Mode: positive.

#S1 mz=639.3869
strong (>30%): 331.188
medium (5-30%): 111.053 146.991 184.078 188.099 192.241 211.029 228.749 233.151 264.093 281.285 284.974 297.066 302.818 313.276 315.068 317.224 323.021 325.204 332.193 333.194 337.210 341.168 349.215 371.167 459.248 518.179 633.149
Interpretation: Best ion formula, uncertain: C36H56NaO8+. A better scan would help confirm this. Eluted at 6.7 min.
Annotated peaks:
  371.167: C16H28NaO8+
  331.188: C18H28NaO4+
  281.285: C19H37O+
  233.151: C13H22NaO2+
  146.991: C2H4NaO6+

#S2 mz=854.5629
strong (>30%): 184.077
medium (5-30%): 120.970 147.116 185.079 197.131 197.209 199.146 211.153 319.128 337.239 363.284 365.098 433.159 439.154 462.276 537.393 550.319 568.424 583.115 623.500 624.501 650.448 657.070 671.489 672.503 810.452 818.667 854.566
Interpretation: Best ion formula, uncertain: C50H81NO8P+. A better scan would help confirm this. Eluted at 7.9 min.
Annotated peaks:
  854.566: C50H81NO8P+ precursor
  650.448: C41H63O4P+•
  624.501: C40H66NO4+
  462.276: C26H41NO4P+
  197.131: C8H22O3P+
  184.077: C12H10NO+

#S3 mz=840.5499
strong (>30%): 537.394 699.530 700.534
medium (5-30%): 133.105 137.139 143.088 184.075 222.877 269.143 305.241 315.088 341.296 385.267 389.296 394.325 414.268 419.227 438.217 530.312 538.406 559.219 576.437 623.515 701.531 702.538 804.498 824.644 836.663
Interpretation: Best ion formula, uncertain: C49H79NO8P+. A better scan would help confirm this. Eluted at 7.9 min.
Annotated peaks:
  576.437: C31H63NO6P+
  538.406: C38H52NO+
  184.075: C12H10NO+

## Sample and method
Sample origin: Mus musculus
Mass spectrometer: maXis
Preparation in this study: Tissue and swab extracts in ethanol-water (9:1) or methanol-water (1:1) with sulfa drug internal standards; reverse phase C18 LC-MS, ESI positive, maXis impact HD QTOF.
Genotype: specific pathogen free
Method: extraction methanol-water (1:1); C18 positive ESI
Extract: methanol-water (1:1)
Sex: female
Health: healthy
Data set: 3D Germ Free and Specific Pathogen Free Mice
Keywords: mouse
Accession: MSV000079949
